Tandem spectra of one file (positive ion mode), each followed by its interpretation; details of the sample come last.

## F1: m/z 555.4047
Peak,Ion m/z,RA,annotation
1,125.096,999,C8H13O+
2,97.101,958,C7H13+
3,107.086,614,C8H11+
4,81.070,541,C6H9+
5,79.055,531,C6H7+
6,83.086,526,C6H11+
7,555.408,432,C35H55O5+ precursor
8,509.362,420,C33H49O4+ (C2H6O lost)
9,135.081,382,C9H11O+
10,93.070,380,C7H9+
11,217.144,341,C11H21O4+
12,109.101,300,C8H13+
13,95.086,293,C7H11+
14,153.091,260,C9H13O2+
Tentative composition C35H55O5+. Eluted at 858 s.

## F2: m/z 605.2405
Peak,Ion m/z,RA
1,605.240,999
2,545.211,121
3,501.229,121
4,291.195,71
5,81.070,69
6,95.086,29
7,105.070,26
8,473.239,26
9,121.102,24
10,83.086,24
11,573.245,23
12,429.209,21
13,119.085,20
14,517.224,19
Mass differences fit C6H8O6 to 429.209. Low-mass fragments fit 121.102 C9H13+, 119.085 C9H11+, 105.070 C8H9+, 95.086 C7H11+, 83.086 C6H11+, 81.070 C6H9+. Eluted at 863 s.

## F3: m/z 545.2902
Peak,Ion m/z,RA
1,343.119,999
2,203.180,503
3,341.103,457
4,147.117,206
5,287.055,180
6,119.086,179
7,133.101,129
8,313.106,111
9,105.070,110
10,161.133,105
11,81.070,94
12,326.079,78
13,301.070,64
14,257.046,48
Candidate ion formulas, none certain: C34H41O6+ (97% of fragment height). Assuming C34H41O6+: main product ions: 343.119 C19H19O6+, 341.103 C19H17O6+, 313.106 C18H17O5+, 301.070 C16H13O6+, 287.055 C15H11O6+, 257.046 C14H9O5+, 203.180 C15H23+, 161.133 C12H17+, 147.117 C11H15+, 133.101 C10H13+, 119.086 C9H11+, 105.070 C8H9+, 81.070 C6H9+. Eluted at 875 s.

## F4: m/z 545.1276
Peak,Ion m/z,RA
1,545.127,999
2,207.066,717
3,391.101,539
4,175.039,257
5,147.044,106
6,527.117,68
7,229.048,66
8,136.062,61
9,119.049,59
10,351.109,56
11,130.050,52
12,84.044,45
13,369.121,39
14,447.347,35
Low-mass fragments fit 136.062 C5H6N5+, 130.050 C5H8NO3+, 84.044 C4H6NO+. Eluted at 934 s.

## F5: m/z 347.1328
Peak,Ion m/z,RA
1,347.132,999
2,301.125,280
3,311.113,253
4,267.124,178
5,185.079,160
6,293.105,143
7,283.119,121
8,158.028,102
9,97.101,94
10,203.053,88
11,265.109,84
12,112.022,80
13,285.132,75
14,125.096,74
Mass differences fit C6H10O5 to 185.079. Low-mass fragments fit 125.096 C8H13O+, 97.101 C7H13+. Eluted at 935 s.

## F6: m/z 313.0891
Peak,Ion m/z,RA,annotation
1,269.100,999,C11H18NaO6+ (CO2 lost)
2,251.089,858,C11H16NaO5+ (CH2O3 lost)
3,233.079,412,C11H14NaO4+ (CH4O4 lost)
4,209.042,310,C8H10NaO5+
5,204.965,299,
6,313.089,261,C12H18NaO8+ precursor
7,95.086,109,C7H11+
8,71.086,99,C5H11+
9,158.959,94,
10,267.045,89,
11,83.086,77,C6H11+
12,227.979,68,
13,137.059,67,C8H9O2+
14,81.070,47,C6H9+
Tentative composition C12H18NaO8+. Eluted at 938 s.

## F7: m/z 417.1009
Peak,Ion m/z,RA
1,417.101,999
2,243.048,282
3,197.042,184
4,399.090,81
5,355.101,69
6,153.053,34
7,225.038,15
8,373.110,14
Mass differences fit H2O to 399.090. Candidate ion formulas, none certain: C15H22NaO12+ (85% of fragment height). The first would be C15H22O12 as [M+Na]+. Assuming C15H22NaO12+: peaks explained: 399.090 C15H20NaO11+, 373.110 C14H22NaO10+, 355.101 C14H20NaO9+, 243.048 C8H12NaO7+, 225.038 C8H10NaO6+, 197.042 C7H10NaO5+, 153.053 C6H10NaO3+. Eluted at 946 s.

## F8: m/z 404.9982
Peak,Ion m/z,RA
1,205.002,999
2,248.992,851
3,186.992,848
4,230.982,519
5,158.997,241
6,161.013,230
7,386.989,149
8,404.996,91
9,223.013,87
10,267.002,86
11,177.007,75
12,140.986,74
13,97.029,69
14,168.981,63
Mass differences fit H2O to 386.989. Candidate ion formulas, none certain: C15H11NaO10P+ (97% of fragment height). The first would be C15H11O10P as [M+Na]+. Assuming C15H11NaO10P+: fragment formulas: 386.989 C15H9NaO9P+, 248.992 C9H7NaO5P+, 230.982 C9H5NaO4P+, 205.002 C8H7NaO3P+, 97.029 C5H5O2+. Eluted at 960 s.

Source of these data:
Species named by the depositors: Solanum lycopersicum
Instrument: Q Exactive
Sample: method: Scherzo column, positive ESI, Q Exactive; extract: methanol-water (1:1); material: soil
Project: Tomato Endophyte Positive Mode
